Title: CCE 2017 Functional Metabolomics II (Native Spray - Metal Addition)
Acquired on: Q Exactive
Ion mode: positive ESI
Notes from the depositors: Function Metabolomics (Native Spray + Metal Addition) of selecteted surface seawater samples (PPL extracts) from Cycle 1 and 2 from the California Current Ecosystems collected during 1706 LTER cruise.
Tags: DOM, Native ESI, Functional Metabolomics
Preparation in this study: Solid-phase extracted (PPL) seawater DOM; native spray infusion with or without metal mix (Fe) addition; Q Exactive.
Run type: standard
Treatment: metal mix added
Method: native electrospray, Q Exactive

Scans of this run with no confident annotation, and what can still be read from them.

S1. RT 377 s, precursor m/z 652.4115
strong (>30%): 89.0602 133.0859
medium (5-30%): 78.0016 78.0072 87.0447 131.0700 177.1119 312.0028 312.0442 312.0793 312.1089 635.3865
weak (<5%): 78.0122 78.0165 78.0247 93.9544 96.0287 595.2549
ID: Likely HO-PEG14-OH, OCCOCCOCCOCCOCCOCCOCCOCCOCCOCCOCCOCCOCCOCCO (C28H58O15, [M+NH4]+). Confidence 0.83.
Peaks:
  635.3865 = C28H59O15+
  312.1089 = C14H18NO7+
  177.1119 = C8H17O4+
  133.0859 = C6H13O3+
  131.0700 = C6H11O3+
  89.0602 = C4H9O2+
  87.0447 = C4H7O2+
Possible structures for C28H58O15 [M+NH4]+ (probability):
  HO-PEG14-OH, OCCOCCOCCOCCOCCOCCOCCOCCOCCOCCOCCOCCOCCOCCO (0.83)
  other (0.17)

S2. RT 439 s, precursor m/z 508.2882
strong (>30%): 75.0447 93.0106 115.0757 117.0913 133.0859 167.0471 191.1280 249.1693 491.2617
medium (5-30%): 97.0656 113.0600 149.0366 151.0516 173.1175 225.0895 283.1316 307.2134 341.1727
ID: Neutral losses: NH3 to 491.2617. Small ions: 117.0913 C6H13O2+, 115.0757 C6H11O2+, 113.0600 C6H9O2+, 97.0656 C6H9O+, 75.0447 C3H7O2+.

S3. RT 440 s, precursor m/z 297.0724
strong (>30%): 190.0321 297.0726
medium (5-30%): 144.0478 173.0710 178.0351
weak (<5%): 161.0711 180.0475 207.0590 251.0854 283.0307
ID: Likely OCC1CSC(C2CSC(c3ccccc3O)=N2)N1 (C13H16N2O2S2, [M+H]+). Confidence 0.78.
Peaks:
  297.0726 = C13H17N2O2S2+ precursor
  207.0590 = C10H11N2OS+
  190.0321 = C10H8NOS+
  178.0351 = C6H12NOS2+
  173.0710 = C10H9N2O+
  144.0478 = C6H10NOS+
Possible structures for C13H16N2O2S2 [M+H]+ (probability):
  OCC1CSC(C2CSC(c3ccccc3O)=N2)N1 (0.78)
  other (0.22)

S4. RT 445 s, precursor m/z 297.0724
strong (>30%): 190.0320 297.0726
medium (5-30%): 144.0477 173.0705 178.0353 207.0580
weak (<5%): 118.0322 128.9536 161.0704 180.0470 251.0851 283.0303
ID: Likely OCC1CSC(C2CSC(c3ccccc3O)=N2)N1 (C13H16N2O2S2, [M+H]+). Likely class: Phenols. Confidence 0.78.
Peaks:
  297.0726 = C13H17N2O2S2+ precursor
  190.0320 = C10H8NOS+
  178.0353 = C6H12NOS2+
  173.0705 = C10H9N2O+
  144.0477 = C6H10NOS+
Possible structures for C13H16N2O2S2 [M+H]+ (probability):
  OCC1CSC(C2CSC(c3ccccc3O)=N2)N1 (0.78)
  other (0.22)

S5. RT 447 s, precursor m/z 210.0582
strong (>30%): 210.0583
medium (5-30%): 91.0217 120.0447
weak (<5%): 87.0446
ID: Tentatively Aerugine, OCC1CSC(c2ccccc2O)=N1 or a related isomer (C10H11NO2S, [M+H]+). Confidence 0.51.
Peaks:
  210.0583 = C10H12NO2S+ precursor
  120.0447 = C7H6NO+
  91.0217 = C3H7OS+
  87.0446 = C4H7O2+
Possible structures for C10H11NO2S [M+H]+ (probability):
  Aerugine, OCC1CSC(c2ccccc2O)=N1 (0.44)
  other (0.56)

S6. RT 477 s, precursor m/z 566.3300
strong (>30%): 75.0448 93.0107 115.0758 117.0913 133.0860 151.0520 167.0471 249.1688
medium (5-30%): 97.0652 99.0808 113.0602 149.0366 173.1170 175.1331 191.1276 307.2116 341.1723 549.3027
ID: Small ions: 117.0913 C6H13O2+, 115.0758 C6H11O2+, 113.0602 C6H9O2+, 99.0808 C6H11O+, 97.0652 C6H9O+, 75.0448 C3H7O2+.

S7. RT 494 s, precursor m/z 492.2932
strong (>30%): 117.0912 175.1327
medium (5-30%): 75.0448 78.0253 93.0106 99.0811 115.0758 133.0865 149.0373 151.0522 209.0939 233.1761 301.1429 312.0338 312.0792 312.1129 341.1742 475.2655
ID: Small ions: 133.0865 C6H13O3+, 115.0758 C6H11O2+, 99.0811 C6H11O+, 75.0448 C3H7O2+.

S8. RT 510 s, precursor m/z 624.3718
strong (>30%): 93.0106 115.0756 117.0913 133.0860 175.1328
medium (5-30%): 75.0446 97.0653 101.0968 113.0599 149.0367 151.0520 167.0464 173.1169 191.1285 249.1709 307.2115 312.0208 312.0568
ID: Small ions: 117.0913 C6H13O2+, 101.0968 C6H13O+, 97.0653 C6H9O+, 75.0446 C3H7O2+. Ranked ion formulas (unconfirmed): C31H55NNaO10+, score 0.13.

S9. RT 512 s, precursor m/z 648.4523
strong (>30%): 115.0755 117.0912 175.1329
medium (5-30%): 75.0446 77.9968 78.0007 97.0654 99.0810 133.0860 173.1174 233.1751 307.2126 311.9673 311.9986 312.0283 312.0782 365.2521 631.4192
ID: Likely formula C30H62O13 ([M+NH4]+, ion C30H66NO13+). Confidence 0.84.
Peaks:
  307.2126 = C15H31O6+
  233.1751 = C12H25O4+
  175.1329 = C9H19O3+
  173.1174 = C9H17O3+
  133.0860 = C6H13O3+
  117.0912 = C6H13O2+
  115.0755 = C6H11O2+
  99.0810 = C6H11O+
  97.0654 = C6H9O+
  75.0446 = C3H7O2+

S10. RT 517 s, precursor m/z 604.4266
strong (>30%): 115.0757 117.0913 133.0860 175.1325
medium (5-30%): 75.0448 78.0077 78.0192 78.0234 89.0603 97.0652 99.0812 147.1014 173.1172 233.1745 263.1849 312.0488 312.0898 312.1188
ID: Likely formula C28H58O12 ([M+NH4]+, ion C28H62NO12+). Confidence 0.88.
Peaks:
  263.1849 = C13H27O5+
  233.1745 = C12H25O4+
  175.1325 = C9H19O3+
  173.1172 = C9H17O3+
  147.1014 = C7H15O3+
  133.0860 = C6H13O3+
  117.0913 = C6H13O2+
  115.0757 = C6H11O2+
  99.0812 = C6H11O+
  97.0652 = C6H9O+
  89.0603 = C4H9O2+
  75.0448 = C3H7O2+

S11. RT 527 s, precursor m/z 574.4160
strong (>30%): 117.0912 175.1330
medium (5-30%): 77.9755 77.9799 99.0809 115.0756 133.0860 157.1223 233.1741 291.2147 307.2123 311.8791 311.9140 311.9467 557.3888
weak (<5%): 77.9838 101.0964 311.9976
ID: Likely formula C27H56O11 ([M+NH4]+, ion C27H60NO11+). Confidence 0.89.
Peaks:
  557.3888 = C27H57O11+
  307.2123 = C15H31O6+
  175.1330 = C9H19O3+
  157.1223 = C9H17O2+
  133.0860 = C6H13O3+
  117.0912 = C6H13O2+
  115.0756 = C6H11O2+
  101.0964 = C6H13O+
  99.0809 = C6H11O+

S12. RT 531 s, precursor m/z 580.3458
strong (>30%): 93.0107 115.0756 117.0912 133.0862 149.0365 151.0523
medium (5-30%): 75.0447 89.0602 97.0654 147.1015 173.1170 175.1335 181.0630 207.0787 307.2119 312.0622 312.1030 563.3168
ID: Small ions: 115.0756 C6H11O2+, 97.0654 C6H9O+, 89.0602 C4H9O2+, 75.0447 C3H7O2+. Possible markers: 89.0602 (polyethylene glycol unit).

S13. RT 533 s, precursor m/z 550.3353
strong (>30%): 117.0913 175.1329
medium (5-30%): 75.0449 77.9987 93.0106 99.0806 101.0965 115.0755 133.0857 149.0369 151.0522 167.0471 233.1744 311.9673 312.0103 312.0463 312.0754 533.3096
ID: Neutral losses: NH3 to 533.3096. Small ions: 117.0913 C6H13O2+, 101.0965 C6H13O+, 75.0449 C3H7O2+.

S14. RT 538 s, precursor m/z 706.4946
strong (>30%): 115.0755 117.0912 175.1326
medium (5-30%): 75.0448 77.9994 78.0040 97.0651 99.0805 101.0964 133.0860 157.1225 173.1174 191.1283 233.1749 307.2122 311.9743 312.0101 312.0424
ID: Tentative composition C33H72NO14+. Confidence 0.66.
Peaks:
  312.0424 = C5H14NO14+
  307.2122 = C15H31O6+
  233.1749 = C12H25O4+
  191.1283 = C9H19O4+
  175.1326 = C9H19O3+
  173.1174 = C9H17O3+
  157.1225 = C9H17O2+
  133.0860 = C6H13O3+
  117.0912 = C6H13O2+
  115.0755 = C6H11O2+
  101.0964 = C6H13O+
  99.0805 = C6H11O+
  97.0651 = C6H9O+
  75.0448 = C3H7O2+

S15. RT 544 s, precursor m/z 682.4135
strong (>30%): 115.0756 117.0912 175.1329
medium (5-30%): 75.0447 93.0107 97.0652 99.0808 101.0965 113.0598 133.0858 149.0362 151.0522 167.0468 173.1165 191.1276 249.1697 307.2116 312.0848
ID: Small ions: 101.0965 C6H13O+, 99.0808 C6H11O+, 97.0652 C6H9O+, 75.0447 C3H7O2+.

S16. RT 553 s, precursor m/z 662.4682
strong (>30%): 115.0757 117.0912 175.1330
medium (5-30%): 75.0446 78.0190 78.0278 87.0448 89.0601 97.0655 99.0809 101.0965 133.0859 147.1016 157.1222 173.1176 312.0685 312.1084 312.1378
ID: Likely formula C31H64O13 ([M+NH4]+, ion C31H68NO13+). Confidence 0.79.
Peaks:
  175.1330 = C9H19O3+
  173.1176 = C9H17O3+
  157.1222 = C9H17O2+
  147.1016 = C7H15O3+
  133.0859 = C6H13O3+
  117.0912 = C6H13O2+
  115.0757 = C6H11O2+
  101.0965 = C6H13O+
  99.0809 = C6H11O+
  97.0655 = C6H9O+
  89.0601 = C4H9O2+
  87.0448 = C4H7O2+
  75.0446 = C3H7O2+

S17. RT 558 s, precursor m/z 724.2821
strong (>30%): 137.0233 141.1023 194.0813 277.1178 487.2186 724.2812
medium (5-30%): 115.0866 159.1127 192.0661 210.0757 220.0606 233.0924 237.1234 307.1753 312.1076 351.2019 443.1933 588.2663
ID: Tentative composition C35H42N5O12+. Confidence 0.59.
Peaks:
  724.2812 = C35H42N5O12+ precursor
  588.2663 = C28H38N5O9+
  312.1076 = C14H18NO7+
  307.1753 = C14H27O7+
  237.1234 = C12H17N2O3+
  233.0924 = C12H13N2O3+
  220.0606 = C11H10NO4+
  210.0757 = C10H12NO4+
  194.0813 = C10H12NO3+
  192.0661 = C10H10NO3+
  159.1127 = C7H15N2O2+
  141.1023 = C7H13N2O+
  137.0233 = C7H5O3+
  115.0866 = C5H11N2O+

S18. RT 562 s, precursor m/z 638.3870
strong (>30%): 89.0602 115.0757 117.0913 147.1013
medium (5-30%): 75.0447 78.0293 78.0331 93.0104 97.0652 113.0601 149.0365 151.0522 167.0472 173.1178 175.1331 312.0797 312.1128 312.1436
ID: Small ions: 173.1178 C9H17O3+, 117.0913 C6H13O2+, 115.0757 C6H11O2+, 113.0601 C6H9O2+, 97.0652 C6H9O+, 89.0602 C4H9O2+, 75.0447 C3H7O2+. Possible markers: 89.0602 (polyethylene glycol unit).

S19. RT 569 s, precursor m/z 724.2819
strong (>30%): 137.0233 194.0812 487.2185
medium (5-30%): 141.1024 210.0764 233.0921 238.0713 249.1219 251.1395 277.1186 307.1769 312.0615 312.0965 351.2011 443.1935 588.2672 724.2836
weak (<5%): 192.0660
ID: Tentative composition C35H42N5O12+. Confidence 0.59.
Peaks:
  724.2836 = C35H42N5O12+ precursor
  588.2672 = C28H38N5O9+
  312.0615 = C15H10N3O5+
  277.1186 = C14H17N2O4+
  251.1395 = C13H19N2O3+
  238.0713 = C11H12NO5+
  233.0921 = C12H13N2O3+
  210.0764 = C10H12NO4+
  194.0812 = C10H12NO3+
  192.0660 = C10H10NO3+
  141.1024 = C7H13N2O+
  137.0233 = C7H5O3+

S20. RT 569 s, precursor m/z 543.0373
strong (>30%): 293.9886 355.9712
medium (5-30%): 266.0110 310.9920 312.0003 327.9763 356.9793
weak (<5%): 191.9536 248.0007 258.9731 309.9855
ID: Likely inorganic or metal-containing ion. Confidence 0.80.

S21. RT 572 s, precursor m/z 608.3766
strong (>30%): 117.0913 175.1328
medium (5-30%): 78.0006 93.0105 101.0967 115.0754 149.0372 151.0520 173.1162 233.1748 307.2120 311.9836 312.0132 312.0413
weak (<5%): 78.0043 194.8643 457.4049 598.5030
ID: Small ions: 117.0913 C6H13O2+, 101.0967 C6H13O+.

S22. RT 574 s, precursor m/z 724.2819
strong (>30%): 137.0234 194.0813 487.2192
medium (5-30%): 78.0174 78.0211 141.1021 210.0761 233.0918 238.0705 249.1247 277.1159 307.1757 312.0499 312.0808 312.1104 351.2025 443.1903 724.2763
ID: Tentative composition C35H42N5O12+. Confidence 0.59.
Peaks:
  724.2763 = C35H42N5O12+ precursor
  312.1104 = C15H14N5O3+
  307.1757 = C14H27O7+
  277.1159 = C9H17N4O6+
  249.1247 = C13H17N2O3+
  233.0918 = C12H13N2O3+
  210.0761 = C10H12NO4+
  194.0813 = C10H12NO3+
  141.1021 = C7H13N2O+
  137.0234 = C7H5O3+

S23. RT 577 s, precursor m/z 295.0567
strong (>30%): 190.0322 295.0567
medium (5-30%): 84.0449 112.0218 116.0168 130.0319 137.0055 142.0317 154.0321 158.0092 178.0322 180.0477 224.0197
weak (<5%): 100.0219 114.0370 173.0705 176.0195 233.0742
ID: Likely formula C13H14N2O2S2 ([M+H]+, ion C13H15N2O2S2+). Confidence 0.86.
Peaks:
  295.0567 = C13H15N2O2S2+ precursor
  233.0742 = C12H13N2OS+
  224.0197 = C10H10NOS2+
  190.0322 = C10H8NOS+
  180.0477 = C9H10NOS+
  178.0322 = C9H8NOS+
  176.0195 = C6H10NOS2+
  173.0705 = C10H9N2O+
  158.0092 = C6H8NS2+
  154.0321 = C7H8NOS+
  142.0317 = C6H8NOS+
  137.0055 = C7H5OS+
  130.0319 = C5H8NOS+
  116.0168 = C4H6NOS+
  114.0370 = C5H8NS+
  112.0218 = C5H6NS+
  100.0219 = C4H6NS+
  84.0449 = C4H6NO+
Possible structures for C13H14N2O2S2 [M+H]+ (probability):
  O=CC1CSC(C2CSC(c3ccccc3O)=N2)N1 (in silico) (0.19)
  other (0.81)

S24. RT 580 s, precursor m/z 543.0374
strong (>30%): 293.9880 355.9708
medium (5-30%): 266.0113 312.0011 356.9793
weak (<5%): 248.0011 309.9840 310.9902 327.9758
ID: Likely inorganic or metal-containing ion. Confidence 0.80.

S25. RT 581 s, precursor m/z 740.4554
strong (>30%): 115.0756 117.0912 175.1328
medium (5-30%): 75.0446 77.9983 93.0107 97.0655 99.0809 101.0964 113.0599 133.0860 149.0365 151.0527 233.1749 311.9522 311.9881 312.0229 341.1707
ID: Small ions: 115.0756 C6H11O2+, 101.0964 C6H13O+, 99.0809 C6H11O+, 97.0655 C6H9O+, 75.0446 C3H7O2+.
